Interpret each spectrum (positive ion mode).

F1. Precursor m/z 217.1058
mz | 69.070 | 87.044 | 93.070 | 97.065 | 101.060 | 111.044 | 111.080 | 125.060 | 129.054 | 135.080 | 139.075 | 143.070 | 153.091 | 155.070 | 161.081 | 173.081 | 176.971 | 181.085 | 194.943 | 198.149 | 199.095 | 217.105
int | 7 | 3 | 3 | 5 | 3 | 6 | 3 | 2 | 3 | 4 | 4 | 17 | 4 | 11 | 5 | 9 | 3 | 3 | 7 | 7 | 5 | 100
[M+Na]+ of C9H14N4O; best candidate, uncertain: Azimexon, CC(C)(N1CC1C#N)N1CC1C(N)=O. Retention 2.3 min.

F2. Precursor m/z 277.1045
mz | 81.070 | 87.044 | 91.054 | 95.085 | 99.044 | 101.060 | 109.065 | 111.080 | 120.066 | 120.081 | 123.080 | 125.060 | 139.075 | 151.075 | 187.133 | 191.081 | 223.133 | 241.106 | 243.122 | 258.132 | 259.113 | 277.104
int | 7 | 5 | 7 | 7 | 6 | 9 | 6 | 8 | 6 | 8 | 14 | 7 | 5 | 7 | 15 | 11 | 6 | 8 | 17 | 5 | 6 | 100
Small ions: 125.060 C7H9O2+, 123.080 C8H11O+, 120.081 C8H10N+, 120.066 C4H10NO3+, 111.080 C7H11O+, 109.065 C7H9O+, 101.060 C5H9O2+, 99.044 C5H7O2+, 95.085 C7H11+, 91.054 C7H7+, 87.044 C4H7O2+, 81.070 C6H9+. Often a marker: 120.081 (phenylalanine immonium), 91.054 (benzyl or tropylium); isomers are possible. No formula scored well. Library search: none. Retention 2.3 min.

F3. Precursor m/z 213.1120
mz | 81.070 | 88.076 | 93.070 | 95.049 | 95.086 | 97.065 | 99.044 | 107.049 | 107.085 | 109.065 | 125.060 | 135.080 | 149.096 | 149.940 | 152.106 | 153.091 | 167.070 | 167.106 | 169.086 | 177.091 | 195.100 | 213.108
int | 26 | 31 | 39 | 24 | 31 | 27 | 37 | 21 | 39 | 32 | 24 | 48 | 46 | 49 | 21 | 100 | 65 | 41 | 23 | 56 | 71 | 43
ion | C6H9+ (loss of C5H8O4) | - | C7H9+ (loss of C4H8O4) | C6H7O+ (loss of C5H10O3) | C7H11+ (loss of C4H6O4) | C6H9O+ (loss of C5H8O3) | C5H7O2+ (loss of C6H10O2) | C7H7O+ (loss of C4H10O3) | C8H11+ (loss of C3H6O4) | C7H9O+ (loss of C4H8O3) | C7H9O2+ (loss of C4H8O2) | C9H11O+ (loss of C2H6O3) | C10H13O+ (loss of CH2O2 + H2O) | - | - | C9H13O2+ (loss of C2H4O2) | C9H11O3+ (loss of C2H6O) | C10H15O2+ (loss of CH2O2) | C9H13O3+ (loss of C2H4O) | C11H13O2+ (loss of 2 H2O) | - | -
Tentative composition C11H17O4+. (p = 0.81). Retention 2.3 min.

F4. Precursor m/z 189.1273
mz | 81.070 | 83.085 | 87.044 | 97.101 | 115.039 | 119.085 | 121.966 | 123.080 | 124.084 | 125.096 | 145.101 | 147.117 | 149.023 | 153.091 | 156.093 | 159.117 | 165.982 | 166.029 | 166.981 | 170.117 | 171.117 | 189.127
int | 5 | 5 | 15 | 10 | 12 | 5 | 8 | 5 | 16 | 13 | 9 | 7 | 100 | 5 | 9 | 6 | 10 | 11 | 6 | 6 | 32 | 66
Tentative composition C13H17O+. Some main peaks are unassigned, so the spectrum may be mixed. Retention 2.3 min.

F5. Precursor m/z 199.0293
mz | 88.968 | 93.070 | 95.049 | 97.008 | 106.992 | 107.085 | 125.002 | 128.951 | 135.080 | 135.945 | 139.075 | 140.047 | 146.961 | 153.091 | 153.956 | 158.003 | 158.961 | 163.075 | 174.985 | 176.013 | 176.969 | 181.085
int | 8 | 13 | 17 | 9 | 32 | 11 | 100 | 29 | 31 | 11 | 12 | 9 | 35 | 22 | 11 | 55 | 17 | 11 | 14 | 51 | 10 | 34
No formula scored well. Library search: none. Retention 2.3 min.

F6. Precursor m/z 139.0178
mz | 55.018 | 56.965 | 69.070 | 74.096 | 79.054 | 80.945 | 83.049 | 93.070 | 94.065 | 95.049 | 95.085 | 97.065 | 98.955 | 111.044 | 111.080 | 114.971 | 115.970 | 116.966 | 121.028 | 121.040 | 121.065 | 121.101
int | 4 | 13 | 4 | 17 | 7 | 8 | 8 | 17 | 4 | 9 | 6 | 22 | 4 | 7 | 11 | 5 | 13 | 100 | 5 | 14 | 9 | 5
No formula scored well. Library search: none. Retention 2.4 min.

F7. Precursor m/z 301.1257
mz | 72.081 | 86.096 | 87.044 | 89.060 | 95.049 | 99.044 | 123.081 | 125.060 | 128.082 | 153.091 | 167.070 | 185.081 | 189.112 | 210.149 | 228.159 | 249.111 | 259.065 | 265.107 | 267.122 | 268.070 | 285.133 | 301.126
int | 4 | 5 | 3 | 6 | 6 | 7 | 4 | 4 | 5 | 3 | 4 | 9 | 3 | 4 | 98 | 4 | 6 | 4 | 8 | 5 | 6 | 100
Composition C12H22NaO7+; not identified further. This ion alone may not settle the call. Retention 2.4 min.

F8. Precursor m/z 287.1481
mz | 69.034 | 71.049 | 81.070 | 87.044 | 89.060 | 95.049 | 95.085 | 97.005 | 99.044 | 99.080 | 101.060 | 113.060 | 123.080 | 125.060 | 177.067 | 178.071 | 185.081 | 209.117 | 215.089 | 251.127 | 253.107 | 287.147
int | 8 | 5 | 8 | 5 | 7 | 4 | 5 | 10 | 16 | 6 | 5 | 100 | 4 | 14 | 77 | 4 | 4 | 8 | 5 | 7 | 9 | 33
ion | C4H5O+ | C4H7O+ | C6H9+ | C4H7O2+ | C4H9O2+ (loss of C10H14O4) | C6H7O+ (loss of C8H16O5) | C7H11+ (loss of C7H12O6) | - | C5H7O2+ (loss of C9H16O4) | C6H11O+ (loss of C8H12O5) | C5H9O2+ (loss of C9H14O4) | C6H9O2+ (loss of C8H14O4) | C8H11O+ (loss of C6H12O5) | C7H9O2+ (loss of C7H14O4) | - | - | C9H13O4+ (loss of C5H10O2) | C12H17O3+ (loss of C2H6O3) | - | C14H19O4+ (loss of 2 H2O) | C13H17O5+ (loss of CH6O) | C14H23O6+ (precursor)
[M+H]+ of C14H22O6; best candidate, uncertain: C=C(C)C(=O)OCCOCCOCCOC(=O)C(=C)C. This scan alone may not settle the call. (p = 0.55). Retention 2.4 min.
Candidates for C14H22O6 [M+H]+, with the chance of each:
  C=C(C)C(=O)OCCOCCOCCOC(=O)C(=C)C 0.55
  not listed 0.45

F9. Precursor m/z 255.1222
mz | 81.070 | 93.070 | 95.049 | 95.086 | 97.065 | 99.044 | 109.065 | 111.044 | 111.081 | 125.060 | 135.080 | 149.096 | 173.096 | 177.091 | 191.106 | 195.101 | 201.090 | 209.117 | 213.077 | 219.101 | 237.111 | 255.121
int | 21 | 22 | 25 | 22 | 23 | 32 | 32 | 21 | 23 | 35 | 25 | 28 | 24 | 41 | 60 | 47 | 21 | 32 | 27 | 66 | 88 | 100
ion | C6H9+ (loss of C7H10O5) | C7H9+ (loss of C6H10O5) | C6H7O+ (loss of C7H12O4) | C7H11+ (loss of C6H8O5) | C6H9O+ (loss of C7H10O4) | C5H7O2+ (loss of C8H12O3) | C7H9O+ (loss of C6H10O4) | C6H7O2+ (loss of C7H12O3) | C7H11O+ (loss of C6H8O4) | C7H9O2+ (loss of C6H10O3) | C9H11O+ (loss of C4H8O4) | C10H13O+ (loss of C3H6O4) | C12H13O+ (loss of CH6O4) | C11H13O2+ (loss of C2H6O3) | C12H15O2+ (loss of CH2O2 + H2O) | C11H15O3+ (loss of C2H4O2) | C13H13O2+ (loss of 3 H2O) | C12H17O3+ (loss of CH2O2) | - | C13H15O3+ (loss of 2 H2O) | - | C13H19O5+ (precursor)
C13H19O5+; most likely C13H18O5 as [M+H]+. No structure assigned. (p = 0.90). Retention 2.4 min.
Candidates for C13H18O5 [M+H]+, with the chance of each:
  Striatisporin A, CC(C=CC=C(C)C(O)C(C)C(=O)O)=CC(=O)O 0.07
  CC1CCC2CC(=O)OC3OC4CCC1C23OO4 0.04
  4-methyl-5-carboxyethyl-2-furanpentanoic acid, Cc1cc(CCCCC(=O)O)oc1CCC(=O)O 0.04
  CC12CCC3CCCC4CC(=O)OC(O1)C34OO2 0.03
  not listed 0.82

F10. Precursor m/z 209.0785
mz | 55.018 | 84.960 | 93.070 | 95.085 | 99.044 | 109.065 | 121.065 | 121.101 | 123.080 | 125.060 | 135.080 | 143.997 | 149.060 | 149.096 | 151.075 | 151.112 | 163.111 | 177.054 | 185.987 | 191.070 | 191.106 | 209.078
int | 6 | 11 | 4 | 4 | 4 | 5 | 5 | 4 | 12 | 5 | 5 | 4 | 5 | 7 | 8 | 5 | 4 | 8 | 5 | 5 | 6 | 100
Tentative composition C9H14NaO4+. This ion alone may not settle the call. Retention 2.4 min.

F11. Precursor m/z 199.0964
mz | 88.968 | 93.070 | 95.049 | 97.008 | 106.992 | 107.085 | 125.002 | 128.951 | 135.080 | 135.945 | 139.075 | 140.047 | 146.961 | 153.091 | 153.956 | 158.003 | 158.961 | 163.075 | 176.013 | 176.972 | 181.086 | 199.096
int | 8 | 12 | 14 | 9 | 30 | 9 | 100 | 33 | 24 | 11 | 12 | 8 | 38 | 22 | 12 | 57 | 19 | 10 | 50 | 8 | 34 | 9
C10H15O4+; most likely C10H14O4 as [M+H]+. No structure assigned. Some main peaks are unassigned, so the spectrum may be mixed. Retention 2.4 min.

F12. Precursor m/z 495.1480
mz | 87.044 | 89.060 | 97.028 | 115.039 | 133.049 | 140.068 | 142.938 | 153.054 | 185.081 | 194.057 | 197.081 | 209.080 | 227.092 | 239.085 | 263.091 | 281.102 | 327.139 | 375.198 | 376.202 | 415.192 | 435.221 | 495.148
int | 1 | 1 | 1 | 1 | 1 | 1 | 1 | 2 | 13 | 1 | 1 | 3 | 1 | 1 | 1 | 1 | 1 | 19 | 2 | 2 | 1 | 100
Tentative composition C23H27O12+. This ion alone may not settle the call. Retention 2.4 min.

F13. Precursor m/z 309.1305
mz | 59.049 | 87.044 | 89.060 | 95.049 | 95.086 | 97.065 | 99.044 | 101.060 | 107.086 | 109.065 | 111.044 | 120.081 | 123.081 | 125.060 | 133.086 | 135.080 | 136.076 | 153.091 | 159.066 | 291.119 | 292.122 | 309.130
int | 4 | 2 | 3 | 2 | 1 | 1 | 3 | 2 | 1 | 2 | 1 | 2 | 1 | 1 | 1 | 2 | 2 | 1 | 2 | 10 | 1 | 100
Precursor loses H2O to 291.119. Small ions: 153.091 C9H13O2+, 136.076 C8H10NO+, 135.080 C9H11O+, 133.086 C6H13O3+, 125.060 C7H9O2+, 123.081 C8H11O+, 120.081 C8H10N+, 111.044 C6H7O2+, 109.065 C7H9O+, 107.086 C8H11+, 101.060 C5H9O2+, 99.044 C5H7O2+, 97.065 C6H9O+, 95.086 C7H11+, 95.049 C6H7O+, 89.060 C4H9O2+, 87.044 C4H7O2+, 59.049 C3H7O+. Often a marker: 136.076 (tyrosine immonium), 120.081 (phenylalanine immonium), 89.060 (polyethylene glycol unit); isomers are possible. Formula candidates: C14H22NaO6+ (score 0.25, explains 86%). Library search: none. Retention 2.4 min.

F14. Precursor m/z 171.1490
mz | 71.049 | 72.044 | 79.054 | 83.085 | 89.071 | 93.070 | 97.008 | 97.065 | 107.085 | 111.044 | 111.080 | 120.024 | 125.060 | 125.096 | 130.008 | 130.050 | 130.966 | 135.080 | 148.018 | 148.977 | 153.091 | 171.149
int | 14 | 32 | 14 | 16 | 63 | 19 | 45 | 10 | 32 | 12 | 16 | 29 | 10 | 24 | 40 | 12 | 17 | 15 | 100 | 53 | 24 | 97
Tentative composition C9H19N2O+. This scan alone may not settle the call. Some main peaks are unassigned, so the spectrum may be mixed. Retention 2.4 min.

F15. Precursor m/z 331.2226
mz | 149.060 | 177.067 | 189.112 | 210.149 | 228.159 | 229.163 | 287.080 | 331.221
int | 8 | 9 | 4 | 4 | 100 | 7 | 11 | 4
Formula candidates: C16H31N2O5+ (score 0.57, explains 66%). The first would be C16H30N2O5 as [M+H]+. Assuming C16H31N2O5+: fragment formulas: 228.159 C12H22NO3+, 149.060 C9H9O2+. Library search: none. Retention 2.4 min.

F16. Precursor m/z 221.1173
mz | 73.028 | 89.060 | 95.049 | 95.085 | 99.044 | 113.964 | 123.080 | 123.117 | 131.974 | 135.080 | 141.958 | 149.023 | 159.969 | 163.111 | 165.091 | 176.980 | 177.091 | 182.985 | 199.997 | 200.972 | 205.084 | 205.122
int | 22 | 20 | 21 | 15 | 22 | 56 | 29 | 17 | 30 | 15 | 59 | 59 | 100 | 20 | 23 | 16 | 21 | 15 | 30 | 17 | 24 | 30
ion | C3H5O2+ (loss of C10H12O) | - | C6H7O+ (loss of C7H10O2) | C7H11+ (loss of C6H6O3) | C5H7O2+ (loss of C8H10O) | - | C8H11O+ (loss of C5H6O2) | C9H15+ (loss of C4H2O3) | - | C9H11O+ (loss of C4H6O2) | - | C8H5O3+ (loss of C5H12) | - | C11H15O+ (loss of C2H2O2) | C10H13O2+ (loss of C3H4O) | - | C11H13O2+ (loss of C2H4O) | - | - | - | - | -
Tentative composition C13H17O3+. This scan alone may not settle the call. (p = 0.78). Retention 2.4 min.

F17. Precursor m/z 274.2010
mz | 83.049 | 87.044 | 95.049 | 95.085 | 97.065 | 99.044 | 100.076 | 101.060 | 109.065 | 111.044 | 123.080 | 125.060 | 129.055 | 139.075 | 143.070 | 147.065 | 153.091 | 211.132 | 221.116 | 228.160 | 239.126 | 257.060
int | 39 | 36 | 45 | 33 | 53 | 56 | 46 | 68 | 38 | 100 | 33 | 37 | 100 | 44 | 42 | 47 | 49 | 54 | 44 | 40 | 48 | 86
ion | C5H7O+ (loss of C9H21NO3) | C4H7O2+ (loss of C10H21NO2) | C6H7O+ (loss of C8H21NO3) | C7H11+ (loss of C7H17NO4) | C6H9O+ (loss of C8H19NO3) | C5H7O2+ (loss of C9H21NO2) | - | C5H9O2+ (loss of C9H19NO2) | C7H9O+ (loss of C7H19NO3) | C6H7O2+ (loss of C8H21NO2) | C8H11O+ (loss of C6H17NO3) | C7H9O2+ (loss of C7H19NO2) | C6H9O3+ (loss of C8H19NO) | C8H11O2+ (loss of C6H17NO2) | C7H11O3+ (loss of C7H17NO) | C6H11O4+ (loss of C8H17N) | - | C12H19O3+ (loss of C2H9NO) | - | C12H22NO3+ (loss of C2H6O) | - | -
Tentative composition C14H28NO4+. (p = 0.78). Retention 2.5 min.

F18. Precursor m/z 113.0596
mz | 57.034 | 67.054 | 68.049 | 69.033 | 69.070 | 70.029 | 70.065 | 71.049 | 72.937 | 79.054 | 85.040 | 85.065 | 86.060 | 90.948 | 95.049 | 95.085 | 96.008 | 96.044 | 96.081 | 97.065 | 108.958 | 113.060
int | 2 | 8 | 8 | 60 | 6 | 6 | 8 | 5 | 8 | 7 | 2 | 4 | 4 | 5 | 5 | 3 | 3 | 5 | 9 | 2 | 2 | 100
Precursor loses CH2O2 to 67.054. Small ions: 95.049 C6H7O+, 85.065 C5H9O+, 79.054 C6H7+, 71.049 C4H7O+, 70.029 C3H4NO+, 69.070 C5H9+, 69.033 C4H5O+, 68.049 C4H6N+, 67.054 C5H7+. No formula scored well. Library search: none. Retention 2.5 min.

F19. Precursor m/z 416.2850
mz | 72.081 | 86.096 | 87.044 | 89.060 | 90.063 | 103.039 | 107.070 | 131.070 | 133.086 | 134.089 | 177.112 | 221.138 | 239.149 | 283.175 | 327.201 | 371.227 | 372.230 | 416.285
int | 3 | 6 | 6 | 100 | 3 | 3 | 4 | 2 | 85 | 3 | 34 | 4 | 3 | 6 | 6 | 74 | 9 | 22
ion | - | - | C4H7O2+ | C4H9O2+ | - | - | - | - | C6H13O3+ | - | C8H17O4+ | C10H21O5+ (loss of C8H21NO4) | - | C12H27O7+ (loss of C6H15NO2) | C14H31O8+ (loss of C4H11NO) | C16H35O9+ (loss of C2H7N) | - | C18H42NO9+ (precursor)
C18H42NO9+; most likely C18H38O9 as [M+NH4]+. No structure assigned. (p = 0.84). Retention 2.5 min.
Candidates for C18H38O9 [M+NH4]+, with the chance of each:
  3,6,9,12,15,18,21,24-octaoxahexacosan-1-ol, CCOCCOCCOCCOCCOCCOCCOCCOCCO 0.41
  not listed 0.59

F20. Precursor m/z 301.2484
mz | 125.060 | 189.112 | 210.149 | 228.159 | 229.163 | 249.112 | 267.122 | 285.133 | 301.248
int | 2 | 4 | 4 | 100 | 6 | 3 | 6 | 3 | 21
Formula candidates: C16H33N2O3+ (score 0.39, explains 58%). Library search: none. Retention 2.5 min.

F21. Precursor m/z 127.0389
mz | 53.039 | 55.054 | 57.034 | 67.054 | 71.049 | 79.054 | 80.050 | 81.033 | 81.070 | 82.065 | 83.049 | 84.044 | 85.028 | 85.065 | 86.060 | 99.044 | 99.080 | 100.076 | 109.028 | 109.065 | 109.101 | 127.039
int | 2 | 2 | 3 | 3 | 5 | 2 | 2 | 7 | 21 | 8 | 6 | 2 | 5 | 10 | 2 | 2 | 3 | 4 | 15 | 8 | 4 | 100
Composition C6H7O3+; not identified further. Retention 2.5 min.

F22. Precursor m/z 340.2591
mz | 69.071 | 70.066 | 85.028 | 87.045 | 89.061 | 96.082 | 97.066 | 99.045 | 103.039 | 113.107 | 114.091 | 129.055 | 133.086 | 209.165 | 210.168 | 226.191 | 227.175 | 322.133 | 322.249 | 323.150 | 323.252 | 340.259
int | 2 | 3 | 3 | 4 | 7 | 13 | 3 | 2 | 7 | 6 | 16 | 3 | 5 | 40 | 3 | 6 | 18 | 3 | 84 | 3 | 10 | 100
ion | - | - | - | - | - | - | - | - | C4H7O3+ | C6H13N2+ | C6H12NO+ | - | - | C12H21N2O+ (loss of C6H13NO2) | - | C12H24N3O+ (loss of C6H10O2) | C12H23N2O2+ (loss of C6H11NO) | - | C18H32N3O2+ (loss of H2O) | - | - | C18H34N3O3+ (precursor)
Likely O=C1CCCCCNC(=O)CCCCCNC(=O)CCCCCN1 (C18H33N3O3, [M+H]+). Class: Lactams. (p = 0.72). Retention 2.5 min.
Candidates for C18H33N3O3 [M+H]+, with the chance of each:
  O=C1CCCCCNC(=O)CCCCCNC(=O)CCCCCN1 0.72
  not listed 0.28

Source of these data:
Source given for the study: built environment
Mass spectrometer: Q Exactive
Preparation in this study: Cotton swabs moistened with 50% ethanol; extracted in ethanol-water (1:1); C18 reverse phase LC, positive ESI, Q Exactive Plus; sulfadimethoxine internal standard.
Run details: method: C18 positive ESI Q Exactive Plus; material: metal surface swab; setting: office building; extract: 50% ethanol; surface location: stair_handrail
Dataset: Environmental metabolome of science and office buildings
